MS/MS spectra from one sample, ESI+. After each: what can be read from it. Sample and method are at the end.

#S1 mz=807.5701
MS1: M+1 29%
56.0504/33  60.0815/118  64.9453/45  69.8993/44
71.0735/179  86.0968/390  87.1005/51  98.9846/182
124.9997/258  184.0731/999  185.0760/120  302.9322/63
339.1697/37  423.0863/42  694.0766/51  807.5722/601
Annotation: Likely the lipid PC 38:6 (C46H80NO8P, [M+H]+). The selected precursor is its M+1 isotope peak. Estimated probability 0.88. Observed at 176 s.

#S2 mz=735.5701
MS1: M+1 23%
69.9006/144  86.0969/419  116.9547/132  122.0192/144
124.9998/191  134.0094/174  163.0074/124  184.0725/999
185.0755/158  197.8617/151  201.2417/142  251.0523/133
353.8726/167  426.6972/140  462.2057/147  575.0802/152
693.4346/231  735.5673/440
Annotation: Ion formula C40H81NO8P+; adduct and structure open. The selected precursor is its M+1 isotope peak. Observed at 178 s.

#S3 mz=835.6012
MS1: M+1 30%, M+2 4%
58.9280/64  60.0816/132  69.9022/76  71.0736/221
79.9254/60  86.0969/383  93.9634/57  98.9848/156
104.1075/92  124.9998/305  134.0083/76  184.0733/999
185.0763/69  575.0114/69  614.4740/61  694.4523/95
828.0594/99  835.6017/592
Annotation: Likely the lipid PC 40:6 (C48H84NO8P, [M+H]+). The selected precursor is its M+1 isotope peak. Estimated probability 0.88. Observed at 197 s.

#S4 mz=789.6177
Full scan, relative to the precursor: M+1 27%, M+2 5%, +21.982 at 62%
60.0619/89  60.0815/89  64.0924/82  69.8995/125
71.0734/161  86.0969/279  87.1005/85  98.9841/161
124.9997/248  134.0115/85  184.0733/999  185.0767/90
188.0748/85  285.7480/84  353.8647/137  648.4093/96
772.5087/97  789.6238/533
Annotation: Tentatively the lipid PC 36:1 (C44H86NO8P, [M+H]+). The selected precursor is its M+1 isotope peak. Estimated probability 0.68. Observed at 208 s.

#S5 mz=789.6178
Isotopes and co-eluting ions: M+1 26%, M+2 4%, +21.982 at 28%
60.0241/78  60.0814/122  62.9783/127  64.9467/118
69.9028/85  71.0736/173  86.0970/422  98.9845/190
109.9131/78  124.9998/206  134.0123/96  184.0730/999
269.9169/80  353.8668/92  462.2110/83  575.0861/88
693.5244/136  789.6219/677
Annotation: Likely the lipid PC 36:1 (C44H86NO8P, [M+H]+). The selected precursor is its M+1 isotope peak. Estimated probability 0.84. Observed at 222 s.

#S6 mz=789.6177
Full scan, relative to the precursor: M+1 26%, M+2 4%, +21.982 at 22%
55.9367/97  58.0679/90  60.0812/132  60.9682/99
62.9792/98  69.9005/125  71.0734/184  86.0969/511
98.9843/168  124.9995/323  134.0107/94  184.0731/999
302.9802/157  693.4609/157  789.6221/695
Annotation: Likely the lipid PC 36:1 (C44H86NO8P, [M+H]+). The selected precursor is its M+1 isotope peak. Estimated probability 0.88. Observed at 225 s.

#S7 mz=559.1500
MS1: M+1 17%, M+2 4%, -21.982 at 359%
69.8992/95  134.0114/103  159.0280/344  210.0226/999
253.1089/75[C14H13N4O+]  291.0696/513
Annotation: Ion formula probably C20H24N8NaO10+. This ion alone may not settle the call. Estimated probability 0.79. Observed at 469 s.

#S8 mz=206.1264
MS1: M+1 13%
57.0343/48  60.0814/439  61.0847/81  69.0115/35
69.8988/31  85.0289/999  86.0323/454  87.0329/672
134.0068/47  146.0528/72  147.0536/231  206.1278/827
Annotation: Mass differences fit C3H9N to 147.0536. Observed at 570 s.

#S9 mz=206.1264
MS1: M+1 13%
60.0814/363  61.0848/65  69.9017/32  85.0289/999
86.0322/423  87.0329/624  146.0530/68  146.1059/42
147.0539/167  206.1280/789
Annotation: Mass differences fit C3H9N to 147.0539. Observed at 570 s.

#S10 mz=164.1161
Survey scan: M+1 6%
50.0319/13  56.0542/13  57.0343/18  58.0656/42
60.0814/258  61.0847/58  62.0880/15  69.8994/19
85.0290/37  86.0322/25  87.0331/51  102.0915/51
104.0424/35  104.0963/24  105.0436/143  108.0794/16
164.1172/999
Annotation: Mass differences fit C3H9N to 105.0436. Observed at 708 s.

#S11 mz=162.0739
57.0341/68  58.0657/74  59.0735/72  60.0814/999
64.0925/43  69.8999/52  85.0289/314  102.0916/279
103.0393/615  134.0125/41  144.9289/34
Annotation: Unknown. The spectrum may be mixed. Observed at 718 s.

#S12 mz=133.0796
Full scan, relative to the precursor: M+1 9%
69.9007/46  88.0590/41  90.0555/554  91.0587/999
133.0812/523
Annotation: Ion formula C4H10N3O2+; adduct and structure open. The selected precursor is its M+1 isotope peak. Observed at 728 s.

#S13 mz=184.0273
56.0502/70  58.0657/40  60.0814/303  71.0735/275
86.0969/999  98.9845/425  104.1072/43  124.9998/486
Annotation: No annotation. The spectrum may be mixed. Observed at 826 s.

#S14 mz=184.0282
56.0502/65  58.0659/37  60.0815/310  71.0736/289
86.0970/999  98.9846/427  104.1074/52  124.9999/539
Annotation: No annotation. The spectrum may be mixed. Observed at 827 s.

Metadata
Organism or sample type: Mus musculus
Acquired on: Thermo Q Exactive Orbitrap
Material: retina
Strain: C57BL/6J
Treatment: vehicle (PBS)
Time: postnatal day 17
Health: oxygen-induced retinopathy
Run details: sample source: Retina
Data set: Exogenous L-serine supply protects against retinopathy of prematurity in a murine model
Accession: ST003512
